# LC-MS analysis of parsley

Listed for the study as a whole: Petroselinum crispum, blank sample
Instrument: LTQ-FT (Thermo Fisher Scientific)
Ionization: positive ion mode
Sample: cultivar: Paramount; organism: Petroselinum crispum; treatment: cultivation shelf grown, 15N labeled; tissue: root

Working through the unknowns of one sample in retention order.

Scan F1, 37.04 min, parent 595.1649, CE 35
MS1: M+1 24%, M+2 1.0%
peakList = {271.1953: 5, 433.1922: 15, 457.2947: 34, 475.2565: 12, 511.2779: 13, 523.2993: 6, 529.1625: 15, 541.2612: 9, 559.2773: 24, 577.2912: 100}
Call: Best ion formula, uncertain: C27H31O15+. This scan alone may not settle the call. Much of the strong signal is not assigned to this ion.

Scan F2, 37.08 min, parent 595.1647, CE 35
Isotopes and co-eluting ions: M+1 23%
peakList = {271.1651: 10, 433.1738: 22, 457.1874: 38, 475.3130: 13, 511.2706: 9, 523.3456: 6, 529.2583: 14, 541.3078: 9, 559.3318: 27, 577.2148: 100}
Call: Best ion formula, uncertain: C27H31O15+. This scan alone may not settle the call. Much of the strong signal is not assigned to this ion.

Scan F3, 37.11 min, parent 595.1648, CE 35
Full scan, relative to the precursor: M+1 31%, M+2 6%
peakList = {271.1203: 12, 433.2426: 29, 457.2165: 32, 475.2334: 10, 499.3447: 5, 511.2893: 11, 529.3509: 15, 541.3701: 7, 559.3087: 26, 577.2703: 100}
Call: Best ion formula, uncertain: C27H31O15+. This scan alone may not settle the call. Much of the strong signal is not assigned to this ion.

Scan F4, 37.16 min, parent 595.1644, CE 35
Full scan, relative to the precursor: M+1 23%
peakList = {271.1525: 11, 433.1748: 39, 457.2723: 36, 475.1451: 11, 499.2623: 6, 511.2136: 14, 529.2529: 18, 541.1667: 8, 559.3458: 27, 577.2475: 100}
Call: Best ion formula, uncertain: C27H31O15+. This scan alone may not settle the call. Much of the strong signal is not assigned to this ion.

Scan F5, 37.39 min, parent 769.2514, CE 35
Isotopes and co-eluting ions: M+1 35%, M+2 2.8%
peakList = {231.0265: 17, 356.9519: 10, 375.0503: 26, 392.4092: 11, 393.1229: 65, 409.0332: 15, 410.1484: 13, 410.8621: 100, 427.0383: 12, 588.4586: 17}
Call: Best ion formula, uncertain: C33H46NaO19+.

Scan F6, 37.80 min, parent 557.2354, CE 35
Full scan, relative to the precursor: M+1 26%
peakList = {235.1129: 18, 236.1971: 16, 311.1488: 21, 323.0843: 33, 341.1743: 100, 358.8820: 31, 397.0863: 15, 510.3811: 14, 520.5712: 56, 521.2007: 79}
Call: Best ion formula, uncertain: C28H38NaO10+. Much of the strong signal is not assigned to this ion.

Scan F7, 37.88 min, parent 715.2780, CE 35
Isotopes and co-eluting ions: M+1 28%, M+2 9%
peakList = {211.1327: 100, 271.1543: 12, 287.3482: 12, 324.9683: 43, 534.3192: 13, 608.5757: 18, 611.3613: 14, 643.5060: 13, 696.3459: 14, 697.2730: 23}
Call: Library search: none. Candidate ion formulas, none certain: C33H47O17+ (41% of fragment height).

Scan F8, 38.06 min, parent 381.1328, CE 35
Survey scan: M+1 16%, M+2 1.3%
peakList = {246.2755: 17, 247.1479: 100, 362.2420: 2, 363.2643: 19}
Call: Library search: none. Candidate ion formulas, none certain: C22H21O6+ (44% of fragment height).

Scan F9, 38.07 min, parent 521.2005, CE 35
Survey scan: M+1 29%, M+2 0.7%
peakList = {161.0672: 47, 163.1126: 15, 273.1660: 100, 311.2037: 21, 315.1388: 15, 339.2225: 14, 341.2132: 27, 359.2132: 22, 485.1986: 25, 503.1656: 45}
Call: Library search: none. Candidate ion formulas, none certain: C28H30FN4O3S+ (78% of fragment height).

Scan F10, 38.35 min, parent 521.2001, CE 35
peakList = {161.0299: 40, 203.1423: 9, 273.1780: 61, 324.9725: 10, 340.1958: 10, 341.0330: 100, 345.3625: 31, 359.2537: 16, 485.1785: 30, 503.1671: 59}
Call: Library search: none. No confident formula. The spectrum may be mixed.

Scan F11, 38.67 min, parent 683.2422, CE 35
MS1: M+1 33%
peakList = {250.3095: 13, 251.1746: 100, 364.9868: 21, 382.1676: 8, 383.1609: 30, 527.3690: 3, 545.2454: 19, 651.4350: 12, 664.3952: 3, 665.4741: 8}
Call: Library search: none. Candidate ion formulas, none certain: C32H40N2NaO13+ (59% of fragment height).

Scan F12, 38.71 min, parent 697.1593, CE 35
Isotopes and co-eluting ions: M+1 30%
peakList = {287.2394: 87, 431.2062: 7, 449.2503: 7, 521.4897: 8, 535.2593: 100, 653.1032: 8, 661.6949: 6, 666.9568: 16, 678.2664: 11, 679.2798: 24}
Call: Best ion formula, uncertain: C30H33O19+. This scan alone may not settle the call. Much of the strong signal is not assigned to this ion.

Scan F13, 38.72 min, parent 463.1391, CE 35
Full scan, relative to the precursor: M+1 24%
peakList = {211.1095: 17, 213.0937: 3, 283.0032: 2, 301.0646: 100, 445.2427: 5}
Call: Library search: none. No confident formula.

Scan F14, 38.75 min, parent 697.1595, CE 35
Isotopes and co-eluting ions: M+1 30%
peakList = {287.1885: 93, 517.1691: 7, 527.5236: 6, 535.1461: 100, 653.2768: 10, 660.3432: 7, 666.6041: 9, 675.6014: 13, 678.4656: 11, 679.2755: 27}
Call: Best ion formula, uncertain: C30H33O19+. This scan alone may not settle the call. Much of the strong signal is not assigned to this ion.

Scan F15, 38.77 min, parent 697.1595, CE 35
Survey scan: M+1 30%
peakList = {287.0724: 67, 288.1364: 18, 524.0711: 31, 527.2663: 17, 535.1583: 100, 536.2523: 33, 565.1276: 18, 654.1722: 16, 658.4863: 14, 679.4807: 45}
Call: Best ion formula, uncertain: C30H33O19+. This scan alone may not settle the call. Much of the strong signal is not assigned to this ion.

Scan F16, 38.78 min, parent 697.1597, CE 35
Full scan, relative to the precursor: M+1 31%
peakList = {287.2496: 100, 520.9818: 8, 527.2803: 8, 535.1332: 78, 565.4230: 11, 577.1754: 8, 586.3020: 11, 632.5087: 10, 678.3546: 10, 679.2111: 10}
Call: Best ion formula, uncertain: C30H33O19+. This scan alone may not settle the call. Much of the strong signal is not assigned to this ion.

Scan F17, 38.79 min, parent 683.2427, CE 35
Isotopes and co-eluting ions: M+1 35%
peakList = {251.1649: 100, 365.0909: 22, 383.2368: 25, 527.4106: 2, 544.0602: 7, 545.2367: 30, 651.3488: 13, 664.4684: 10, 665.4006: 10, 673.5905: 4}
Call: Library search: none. Candidate ion formulas, none certain: C32H40N2NaO13+ (54% of fragment height).

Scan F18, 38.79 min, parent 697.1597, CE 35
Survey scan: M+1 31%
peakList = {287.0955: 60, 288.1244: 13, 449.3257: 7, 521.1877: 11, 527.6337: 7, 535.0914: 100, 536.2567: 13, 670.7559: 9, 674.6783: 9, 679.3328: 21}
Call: Best ion formula, uncertain: C30H33O19+. This scan alone may not settle the call.

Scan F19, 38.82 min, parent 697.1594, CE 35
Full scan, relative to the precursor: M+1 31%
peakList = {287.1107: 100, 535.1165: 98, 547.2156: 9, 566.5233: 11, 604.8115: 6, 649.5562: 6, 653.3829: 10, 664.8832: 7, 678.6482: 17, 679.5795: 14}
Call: Best ion formula, uncertain: C30H33O19+. This scan alone may not settle the call.

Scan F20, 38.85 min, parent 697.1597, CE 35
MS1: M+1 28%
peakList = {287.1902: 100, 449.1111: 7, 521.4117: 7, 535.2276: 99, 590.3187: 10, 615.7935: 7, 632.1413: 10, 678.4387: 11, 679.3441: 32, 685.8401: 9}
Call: Best ion formula, uncertain: C30H33O19+. This scan alone may not settle the call. Much of the strong signal is not assigned to this ion.

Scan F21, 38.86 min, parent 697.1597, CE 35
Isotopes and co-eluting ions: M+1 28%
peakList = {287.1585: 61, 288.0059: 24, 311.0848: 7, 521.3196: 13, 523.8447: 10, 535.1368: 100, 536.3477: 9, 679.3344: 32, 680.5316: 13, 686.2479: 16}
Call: Best ion formula, uncertain: C30H33O19+. This scan alone may not settle the call. Much of the strong signal is not assigned to this ion.

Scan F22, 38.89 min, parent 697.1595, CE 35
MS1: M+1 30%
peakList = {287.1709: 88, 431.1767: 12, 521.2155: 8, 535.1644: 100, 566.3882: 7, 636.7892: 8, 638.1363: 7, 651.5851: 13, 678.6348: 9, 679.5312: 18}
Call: Best ion formula, uncertain: C30H33O19+. This scan alone may not settle the call. Much of the strong signal is not assigned to this ion.

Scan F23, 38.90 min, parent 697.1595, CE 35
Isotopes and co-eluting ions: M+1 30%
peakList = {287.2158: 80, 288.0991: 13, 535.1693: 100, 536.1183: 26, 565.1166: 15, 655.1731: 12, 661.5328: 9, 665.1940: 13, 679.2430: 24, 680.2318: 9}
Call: Best ion formula, uncertain: C30H33O19+. This scan alone may not settle the call.

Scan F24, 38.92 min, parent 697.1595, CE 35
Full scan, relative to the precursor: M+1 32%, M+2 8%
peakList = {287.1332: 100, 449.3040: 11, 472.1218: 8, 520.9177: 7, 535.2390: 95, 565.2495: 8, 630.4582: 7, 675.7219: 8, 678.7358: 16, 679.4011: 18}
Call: Best ion formula, uncertain: C30H33O19+. This scan alone may not settle the call. Much of the strong signal is not assigned to this ion.

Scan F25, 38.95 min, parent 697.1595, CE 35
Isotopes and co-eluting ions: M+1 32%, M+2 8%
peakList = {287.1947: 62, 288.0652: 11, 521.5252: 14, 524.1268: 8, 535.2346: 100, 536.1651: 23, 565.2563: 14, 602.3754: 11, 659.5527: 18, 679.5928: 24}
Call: Best ion formula, uncertain: C30H33O19+. This scan alone may not settle the call. Much of the strong signal is not assigned to this ion.

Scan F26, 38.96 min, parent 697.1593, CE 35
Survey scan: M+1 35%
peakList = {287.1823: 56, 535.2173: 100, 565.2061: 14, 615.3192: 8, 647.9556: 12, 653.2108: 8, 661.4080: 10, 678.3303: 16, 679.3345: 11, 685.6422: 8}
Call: Best ion formula, uncertain: C30H33O19+. This scan alone may not settle the call. Much of the strong signal is not assigned to this ion.

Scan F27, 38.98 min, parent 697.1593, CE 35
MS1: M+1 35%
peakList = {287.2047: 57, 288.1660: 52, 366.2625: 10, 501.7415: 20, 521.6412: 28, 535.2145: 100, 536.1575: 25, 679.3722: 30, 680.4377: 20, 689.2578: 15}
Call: Best ion formula, uncertain: C30H33O19+. This scan alone may not settle the call. Much of the strong signal is not assigned to this ion.

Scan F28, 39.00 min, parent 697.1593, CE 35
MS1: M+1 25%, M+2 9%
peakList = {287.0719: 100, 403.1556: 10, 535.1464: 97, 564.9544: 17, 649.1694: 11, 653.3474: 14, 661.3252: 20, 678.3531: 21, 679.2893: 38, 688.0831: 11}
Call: Best ion formula, uncertain: C30H33O19+. This scan alone may not settle the call.

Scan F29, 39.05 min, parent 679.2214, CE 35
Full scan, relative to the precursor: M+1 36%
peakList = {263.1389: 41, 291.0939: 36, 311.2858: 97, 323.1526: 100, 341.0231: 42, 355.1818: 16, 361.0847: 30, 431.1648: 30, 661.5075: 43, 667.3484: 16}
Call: Best ion formula, uncertain: C30H40NaO16+. This scan alone may not settle the call. Much of the strong signal is not assigned to this ion.

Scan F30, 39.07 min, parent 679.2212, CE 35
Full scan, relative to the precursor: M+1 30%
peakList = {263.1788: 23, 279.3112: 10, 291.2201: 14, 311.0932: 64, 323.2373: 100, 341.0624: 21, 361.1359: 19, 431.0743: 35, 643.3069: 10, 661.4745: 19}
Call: Best ion formula, uncertain: C30H40NaO16+. This scan alone may not settle the call.

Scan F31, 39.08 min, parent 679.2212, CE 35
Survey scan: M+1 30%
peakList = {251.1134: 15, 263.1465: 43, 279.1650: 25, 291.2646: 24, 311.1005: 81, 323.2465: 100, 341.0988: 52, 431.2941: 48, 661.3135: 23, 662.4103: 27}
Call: Best ion formula, uncertain: C30H40NaO16+. This scan alone may not settle the call. Much of the strong signal is not assigned to this ion.

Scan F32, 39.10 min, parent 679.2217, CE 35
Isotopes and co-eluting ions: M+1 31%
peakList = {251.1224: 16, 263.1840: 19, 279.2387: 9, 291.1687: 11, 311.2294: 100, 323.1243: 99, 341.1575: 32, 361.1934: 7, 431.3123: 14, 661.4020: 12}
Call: Best ion formula, uncertain: C30H40NaO16+. This scan alone may not settle the call. Much of the strong signal is not assigned to this ion.

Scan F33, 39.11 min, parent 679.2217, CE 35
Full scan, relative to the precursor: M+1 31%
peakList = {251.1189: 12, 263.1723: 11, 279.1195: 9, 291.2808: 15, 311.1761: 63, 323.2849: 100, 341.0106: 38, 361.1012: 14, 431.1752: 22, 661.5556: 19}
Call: Best ion formula, uncertain: C30H40NaO16+. This scan alone may not settle the call. Much of the strong signal is not assigned to this ion.

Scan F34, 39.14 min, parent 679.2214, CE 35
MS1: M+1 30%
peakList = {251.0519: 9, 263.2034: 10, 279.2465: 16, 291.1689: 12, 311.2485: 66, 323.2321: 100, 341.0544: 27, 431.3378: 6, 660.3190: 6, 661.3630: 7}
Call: Best ion formula, uncertain: C30H40NaO16+. This scan alone may not settle the call.
